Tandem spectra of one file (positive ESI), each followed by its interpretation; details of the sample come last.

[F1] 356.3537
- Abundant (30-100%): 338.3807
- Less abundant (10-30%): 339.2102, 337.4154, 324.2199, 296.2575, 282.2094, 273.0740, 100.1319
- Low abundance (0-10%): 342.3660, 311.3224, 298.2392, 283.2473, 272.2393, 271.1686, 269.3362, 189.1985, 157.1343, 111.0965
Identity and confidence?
Ion formula probably C22H46NO2+. Much of the strong signal is not assigned to this ion. Elutes at 8.8 min.

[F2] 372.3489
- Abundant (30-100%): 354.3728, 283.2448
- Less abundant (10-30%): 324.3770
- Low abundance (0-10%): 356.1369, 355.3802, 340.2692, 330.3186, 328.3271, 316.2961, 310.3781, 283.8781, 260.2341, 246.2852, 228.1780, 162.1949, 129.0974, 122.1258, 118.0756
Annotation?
Ion formula probably C22H46NO3+. This scan alone may not settle the call. Much of the strong signal is not assigned to this ion. Elutes at 8.9 min.

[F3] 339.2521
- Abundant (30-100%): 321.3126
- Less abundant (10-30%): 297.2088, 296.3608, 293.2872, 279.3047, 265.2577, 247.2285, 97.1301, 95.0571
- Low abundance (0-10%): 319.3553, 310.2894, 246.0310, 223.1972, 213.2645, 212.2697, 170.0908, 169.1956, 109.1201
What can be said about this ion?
Composition C18H36NaO4+; not identified further. This ion alone may not settle the call. Much of the strong signal is not assigned to this ion. Elutes at 8.7 min.

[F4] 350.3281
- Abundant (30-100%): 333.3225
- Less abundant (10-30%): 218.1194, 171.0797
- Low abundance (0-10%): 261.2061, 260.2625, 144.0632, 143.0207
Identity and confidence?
Ion formula probably C19H44NO4+. This ion alone may not settle the call. Elutes at 8.8 min.

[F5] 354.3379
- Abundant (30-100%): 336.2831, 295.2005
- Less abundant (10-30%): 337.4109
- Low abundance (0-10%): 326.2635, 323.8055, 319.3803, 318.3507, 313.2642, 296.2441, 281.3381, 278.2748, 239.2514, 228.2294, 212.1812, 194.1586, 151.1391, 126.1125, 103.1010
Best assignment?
Ion formula probably C22H44NO2+. This scan alone may not settle the call. Much of the strong signal is not assigned to this ion. Elutes at 9.0 min.

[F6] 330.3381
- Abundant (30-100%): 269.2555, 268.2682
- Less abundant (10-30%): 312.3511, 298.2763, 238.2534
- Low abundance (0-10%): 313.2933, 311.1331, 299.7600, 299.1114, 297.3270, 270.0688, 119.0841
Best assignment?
Ion formula probably C20H44NO2+. Much of the strong signal is not assigned to this ion. Elutes at 8.9 min.

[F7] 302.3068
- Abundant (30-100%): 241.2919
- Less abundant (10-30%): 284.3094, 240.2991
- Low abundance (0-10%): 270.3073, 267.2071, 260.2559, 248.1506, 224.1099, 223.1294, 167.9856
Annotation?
Ion formula probably C18H40NO2+. Much of the strong signal is not assigned to this ion. Elutes at 8.9 min.

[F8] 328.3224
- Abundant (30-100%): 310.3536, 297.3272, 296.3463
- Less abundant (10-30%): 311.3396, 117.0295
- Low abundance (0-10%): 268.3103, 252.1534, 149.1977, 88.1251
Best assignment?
Composition C20H42NO2+; not identified further. Much of the strong signal is not assigned to this ion. Elutes at 8.8 min.

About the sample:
Source: Homo sapiens
Instrument: LTQ Orbitrap Velos
Preparation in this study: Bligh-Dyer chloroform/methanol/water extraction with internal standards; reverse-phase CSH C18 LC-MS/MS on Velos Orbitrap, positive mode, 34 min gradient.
Time: 48 h
Strain: HEK293T
Treatment: GFP plasmid
Material: cells
Project: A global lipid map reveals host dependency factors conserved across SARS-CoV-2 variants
